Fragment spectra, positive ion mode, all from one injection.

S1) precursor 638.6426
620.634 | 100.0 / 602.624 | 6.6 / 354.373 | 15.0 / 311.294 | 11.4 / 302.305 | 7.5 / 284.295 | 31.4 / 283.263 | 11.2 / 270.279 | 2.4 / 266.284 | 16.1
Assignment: Probably Cer 41:0;O2, C41H83NO3, as [M+H]+. RT = 25.2 min.
Annotated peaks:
  266.284 C18H36N+
  283.263 C18H35O2+
  284.295 C18H38NO+
  302.305 C18H40NO2+
  311.294 C20H39O2+
  354.373 C23H48NO+
  602.624 C41H80NO+ loss of 2 H2O
  620.634 C41H82NO2+ loss of H2O

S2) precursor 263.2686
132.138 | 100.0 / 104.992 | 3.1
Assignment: Ion formula probably C14H35N2O2+. RT = 24.9 min.
Annotated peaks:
  132.138 C7H18NO+

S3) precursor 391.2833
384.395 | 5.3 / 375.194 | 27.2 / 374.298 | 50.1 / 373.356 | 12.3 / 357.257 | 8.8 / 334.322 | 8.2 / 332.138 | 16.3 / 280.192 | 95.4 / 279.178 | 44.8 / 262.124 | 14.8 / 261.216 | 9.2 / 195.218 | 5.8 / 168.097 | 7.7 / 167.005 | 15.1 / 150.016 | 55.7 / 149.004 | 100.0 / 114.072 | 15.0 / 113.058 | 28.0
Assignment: Ion formula C24H39O4+; adduct and structure open. This scan alone may not settle the call. Some main peaks are unassigned, so the spectrum may be mixed. RT = 25.8 min

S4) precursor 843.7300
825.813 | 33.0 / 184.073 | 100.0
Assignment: Probably SM 44:1;O2, C49H99N2O6P, as [M+H]+. RT = 25.1 min.
Annotated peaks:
  184.073 C5H15NO4P+

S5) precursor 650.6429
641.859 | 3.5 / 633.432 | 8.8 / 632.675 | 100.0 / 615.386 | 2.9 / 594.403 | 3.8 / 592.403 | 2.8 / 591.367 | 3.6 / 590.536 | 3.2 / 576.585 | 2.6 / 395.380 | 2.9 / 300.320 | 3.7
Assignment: Ion formula C42H84NO3+; adduct and structure open. This scan alone may not settle the call. Some main peaks are unassigned, so the spectrum may be mixed. RT = 25.5 min

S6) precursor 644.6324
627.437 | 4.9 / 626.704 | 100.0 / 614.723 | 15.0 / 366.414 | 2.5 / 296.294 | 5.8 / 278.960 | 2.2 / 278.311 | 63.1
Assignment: Ion formula C43H82NO2+; adduct and structure open. This scan alone may not settle the call. Some main peaks are unassigned, so the spectrum may be mixed. RT = 24.8 min

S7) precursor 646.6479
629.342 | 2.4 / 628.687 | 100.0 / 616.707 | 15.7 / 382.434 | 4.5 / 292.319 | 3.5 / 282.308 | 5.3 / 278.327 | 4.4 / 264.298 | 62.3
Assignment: Ion formula C43H84NO2+; adduct and structure open. This scan alone may not settle the call. Some main peaks are unassigned, so the spectrum may be mixed. RT = 25.7 min

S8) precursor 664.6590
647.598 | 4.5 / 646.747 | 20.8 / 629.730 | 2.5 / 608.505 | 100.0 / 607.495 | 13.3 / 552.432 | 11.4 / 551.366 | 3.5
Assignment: Ion formula probably C43H86NO3+. This scan alone may not settle the call. Some main peaks are unassigned, so the spectrum may be mixed. RT = 25.6 min

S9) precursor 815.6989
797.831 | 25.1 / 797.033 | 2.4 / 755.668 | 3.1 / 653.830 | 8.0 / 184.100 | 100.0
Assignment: A weak lead: SM 42:1;O2, C47H96N2O6P, [M]+. RT = 24.7 min

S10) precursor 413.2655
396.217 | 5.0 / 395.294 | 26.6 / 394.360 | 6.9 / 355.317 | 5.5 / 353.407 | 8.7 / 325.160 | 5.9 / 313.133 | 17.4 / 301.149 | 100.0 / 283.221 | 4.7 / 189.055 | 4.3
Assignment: Ion formula probably C24H38NaO4+. This scan alone may not settle the call. RT = 25.1 min

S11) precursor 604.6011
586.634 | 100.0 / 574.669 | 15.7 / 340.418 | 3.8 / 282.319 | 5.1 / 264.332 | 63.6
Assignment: Ion formula probably C40H78NO2+. This scan alone may not settle the call. Some main peaks are unassigned, so the spectrum may be mixed. RT = 24.5 min

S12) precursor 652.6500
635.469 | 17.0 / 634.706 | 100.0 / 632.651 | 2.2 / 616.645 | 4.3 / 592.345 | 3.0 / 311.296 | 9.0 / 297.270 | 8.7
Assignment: Ion formula probably C42H84NO3+. The selected precursor is its M+2 isotope peak. RT = 25.4 min

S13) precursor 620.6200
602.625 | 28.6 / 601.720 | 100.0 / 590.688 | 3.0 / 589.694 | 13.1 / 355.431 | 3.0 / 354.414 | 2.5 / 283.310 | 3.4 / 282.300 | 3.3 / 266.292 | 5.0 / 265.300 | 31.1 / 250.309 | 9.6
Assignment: Reads as inorganic or metal-containing ion. RT = 25.0 min

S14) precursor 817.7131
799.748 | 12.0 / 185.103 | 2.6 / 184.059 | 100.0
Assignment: Ion formula C47H98N2O6P+; adduct and structure open. This scan alone may not settle the call. RT = 24.6 min

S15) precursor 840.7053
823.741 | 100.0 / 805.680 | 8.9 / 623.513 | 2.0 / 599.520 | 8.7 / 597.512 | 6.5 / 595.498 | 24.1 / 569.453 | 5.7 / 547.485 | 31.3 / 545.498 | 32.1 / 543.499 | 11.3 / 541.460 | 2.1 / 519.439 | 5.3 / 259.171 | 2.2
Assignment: Ion formula probably C53H94NO6+. Some main peaks are unassigned, so the spectrum may be mixed. RT = 26.0 min

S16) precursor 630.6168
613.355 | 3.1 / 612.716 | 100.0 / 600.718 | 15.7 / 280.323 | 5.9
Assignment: Ion formula C42H80NO2+; adduct and structure open. This scan alone may not settle the call. Some main peaks are unassigned, so the spectrum may be mixed. RT = 24.6 min

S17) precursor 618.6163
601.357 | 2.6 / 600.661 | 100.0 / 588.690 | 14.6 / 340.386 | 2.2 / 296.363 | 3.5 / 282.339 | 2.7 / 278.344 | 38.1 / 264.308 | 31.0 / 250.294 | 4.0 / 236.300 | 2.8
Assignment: Reads as inorganic or metal-containing ion. This scan alone may not settle the call. RT = 24.8 min

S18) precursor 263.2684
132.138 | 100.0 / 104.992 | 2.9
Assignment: Ion formula probably C14H35N2O2+. RT = 25.5 min.
Annotated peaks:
  132.138 C7H18NO+

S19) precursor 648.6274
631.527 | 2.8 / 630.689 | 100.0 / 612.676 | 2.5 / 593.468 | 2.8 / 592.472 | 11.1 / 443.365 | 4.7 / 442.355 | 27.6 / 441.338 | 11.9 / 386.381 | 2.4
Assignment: Ion formula probably C42H82NO3+. This scan alone may not settle the call. RT = 24.7 min

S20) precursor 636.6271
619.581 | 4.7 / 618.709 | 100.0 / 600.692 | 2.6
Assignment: Ion formula probably C41H82NO3+. This scan alone may not settle the call. Some main peaks are unassigned, so the spectrum may be mixed. RT = 24.9 min

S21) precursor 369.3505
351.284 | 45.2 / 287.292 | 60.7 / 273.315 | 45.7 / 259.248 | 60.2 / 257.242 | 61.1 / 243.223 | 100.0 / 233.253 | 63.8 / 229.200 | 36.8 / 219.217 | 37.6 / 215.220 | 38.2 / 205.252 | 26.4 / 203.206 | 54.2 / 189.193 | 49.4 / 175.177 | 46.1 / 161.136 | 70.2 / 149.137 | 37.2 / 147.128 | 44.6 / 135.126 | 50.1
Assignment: Ion formula probably C27H45+. This scan alone may not settle the call. Some main peaks are unassigned, so the spectrum may be mixed. RT = 26.0 min

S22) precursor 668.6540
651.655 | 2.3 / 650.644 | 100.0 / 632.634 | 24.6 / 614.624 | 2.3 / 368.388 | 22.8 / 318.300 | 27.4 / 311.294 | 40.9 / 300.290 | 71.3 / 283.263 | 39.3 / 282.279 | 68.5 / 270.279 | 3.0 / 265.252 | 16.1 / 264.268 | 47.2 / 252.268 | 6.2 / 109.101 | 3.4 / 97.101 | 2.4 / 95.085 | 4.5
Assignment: Probably Cer 42:0;O3, C42H85NO4, as [M+H]+. RT = 24.9 min.
Annotated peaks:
  95.085 C7H11+
  252.268 C17H34N+
  264.268 C18H34N+
  265.252 C18H33O+
  282.279 C18H36NO+
  283.263 C18H35O2+
  300.290 C18H38NO2+
  311.294 C20H39O2+
  318.300 C18H40NO3+
  368.388 C24H50NO+
  632.634 C42H82NO2+ loss of 2 H2O
  650.644 C42H84NO3+ loss of H2O

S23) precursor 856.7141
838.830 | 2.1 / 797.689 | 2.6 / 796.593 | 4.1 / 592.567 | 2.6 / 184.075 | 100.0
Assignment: Probably PC O-42:2, C50H98NO7P, as [M+H]+. RT = 24.7 min.
Annotated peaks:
  184.075 C12H10NO+

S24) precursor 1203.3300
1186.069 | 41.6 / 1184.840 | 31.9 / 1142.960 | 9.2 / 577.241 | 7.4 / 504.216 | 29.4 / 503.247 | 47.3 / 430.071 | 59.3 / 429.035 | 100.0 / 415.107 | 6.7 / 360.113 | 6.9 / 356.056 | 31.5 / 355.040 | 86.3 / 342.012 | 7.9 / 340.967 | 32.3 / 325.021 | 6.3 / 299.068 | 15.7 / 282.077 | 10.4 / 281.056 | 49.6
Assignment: Reads as siloxane background ion. This scan alone may not settle the call. RT = 26.0 min

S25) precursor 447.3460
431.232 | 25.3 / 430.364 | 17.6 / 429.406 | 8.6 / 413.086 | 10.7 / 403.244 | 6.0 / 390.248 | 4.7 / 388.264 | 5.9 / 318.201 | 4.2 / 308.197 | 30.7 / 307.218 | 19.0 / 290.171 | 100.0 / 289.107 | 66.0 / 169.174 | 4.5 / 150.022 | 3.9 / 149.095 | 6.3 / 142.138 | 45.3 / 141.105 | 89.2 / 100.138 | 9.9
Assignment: Ion formula probably C28H47O4+. This scan alone may not settle the call. Some main peaks are unassigned, so the spectrum may be mixed. RT = 25.7 min

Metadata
Sample origin: Homo sapiens
Acquired on: LTQ Velos ETD
Sample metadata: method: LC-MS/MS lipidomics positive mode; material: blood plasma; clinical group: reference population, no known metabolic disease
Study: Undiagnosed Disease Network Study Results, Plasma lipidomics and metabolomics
